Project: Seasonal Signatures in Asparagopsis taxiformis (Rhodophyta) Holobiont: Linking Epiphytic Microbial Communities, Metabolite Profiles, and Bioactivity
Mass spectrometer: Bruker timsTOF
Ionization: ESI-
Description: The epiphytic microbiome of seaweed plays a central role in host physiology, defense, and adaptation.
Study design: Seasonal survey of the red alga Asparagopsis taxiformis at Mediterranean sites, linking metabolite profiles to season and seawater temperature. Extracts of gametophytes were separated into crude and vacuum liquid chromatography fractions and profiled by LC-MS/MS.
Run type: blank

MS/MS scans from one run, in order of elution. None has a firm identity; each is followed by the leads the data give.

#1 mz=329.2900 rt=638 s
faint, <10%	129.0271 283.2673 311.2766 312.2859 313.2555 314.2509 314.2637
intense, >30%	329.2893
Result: Ion formula probably C19H38NO3-. What was isolated is the M+1 isotope of that ion.

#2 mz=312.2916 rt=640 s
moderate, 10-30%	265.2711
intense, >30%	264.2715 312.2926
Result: Ion formula C19H38NO2-; adduct and structure open. A better scan would help confirm this.

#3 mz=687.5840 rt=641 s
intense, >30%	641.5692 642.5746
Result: Reads as inorganic or metal-containing ion. Estimated probability 0.80.

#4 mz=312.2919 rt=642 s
moderate, 10-30%	221.0700 253.0953
intense, >30%	264.2702 [C18H34N- (CH4O2 lost)] 312.2927 [C19H38NO2- (precursor)]
Result: Ion formula C19H38NO2-; adduct and structure open. A better scan would help confirm this. Estimated probability 0.96.

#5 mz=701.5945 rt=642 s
faint, <10%	264.9941 641.5371 655.5975
moderate, 10-30%	312.2910 643.5773
intense, >30%	641.5736 [C39H77O6- (C2H4O2 lost)] 642.5770
Result: Ion formula probably C41H81O8-. This ion alone may not settle the call. Estimated probability 0.65.

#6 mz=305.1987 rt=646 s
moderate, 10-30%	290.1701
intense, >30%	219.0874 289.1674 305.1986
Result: Ion formula probably C15H29O6-. A better scan would help confirm this.

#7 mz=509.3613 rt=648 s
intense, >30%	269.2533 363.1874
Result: Ion formula probably C27H54ClO6-. This ion alone may not settle the call. Much of the strong signal is not assigned to this ion.

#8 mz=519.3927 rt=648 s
moderate, 10-30%	475.3870
intense, >30%	473.3867 [C27H53O6- (CH2O2 lost)] 474.3895
Result: Ion formula probably C28H55O8-. A better scan would help confirm this. Estimated probability 0.84.

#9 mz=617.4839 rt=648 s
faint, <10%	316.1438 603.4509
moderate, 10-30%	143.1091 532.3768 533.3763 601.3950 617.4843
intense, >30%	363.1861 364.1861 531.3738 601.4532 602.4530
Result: Formula candidates: C44H61N2-, score 0.12.

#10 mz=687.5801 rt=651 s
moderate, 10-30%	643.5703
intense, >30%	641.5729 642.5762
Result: Reads as inorganic or metal-containing ion. Estimated probability 0.80.

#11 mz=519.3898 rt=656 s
faint, <10%	161.0990 187.0786 329.2883 387.2747 [C21H39O6-] 457.3523 [C26H49O6- (C2H6O2 lost)] 475.3808
intense, >30%	473.3860 [C27H53O6- (CH2O2 lost)] 474.3894
Result: Ion formula probably C28H55O8-. A better scan would help confirm this. Estimated probability 0.70.

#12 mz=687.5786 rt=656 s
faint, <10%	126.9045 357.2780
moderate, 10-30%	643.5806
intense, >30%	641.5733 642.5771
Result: Reads as inorganic or metal-containing ion. Estimated probability 0.80.

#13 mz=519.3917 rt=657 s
faint, <10%	475.3959
moderate, 10-30%	474.3900
intense, >30%	473.3844 [C27H53O6- (CH2O2 lost)]
Result: Ion formula probably C28H55O8-. Estimated probability 0.72.

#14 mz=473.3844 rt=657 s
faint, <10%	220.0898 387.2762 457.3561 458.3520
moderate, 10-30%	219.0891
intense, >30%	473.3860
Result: Ion formula probably C27H53O6-. This ion alone may not settle the call.

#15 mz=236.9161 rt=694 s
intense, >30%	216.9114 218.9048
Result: Reads as inorganic or metal-containing ion. A better scan would help confirm this. Estimated probability 0.78.

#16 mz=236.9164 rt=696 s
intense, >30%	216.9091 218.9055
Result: Reads as inorganic or metal-containing ion. A better scan would help confirm this. Estimated probability 0.78.

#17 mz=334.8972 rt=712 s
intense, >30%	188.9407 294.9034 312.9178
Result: Reads as inorganic or metal-containing ion. Estimated probability 0.80.

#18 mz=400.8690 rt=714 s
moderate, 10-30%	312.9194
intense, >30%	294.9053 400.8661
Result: Reads as inorganic or metal-containing ion. A better scan would help confirm this. Estimated probability 0.78.

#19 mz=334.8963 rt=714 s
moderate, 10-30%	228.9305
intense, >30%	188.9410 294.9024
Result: Reads as inorganic or metal-containing ion. Estimated probability 0.80.
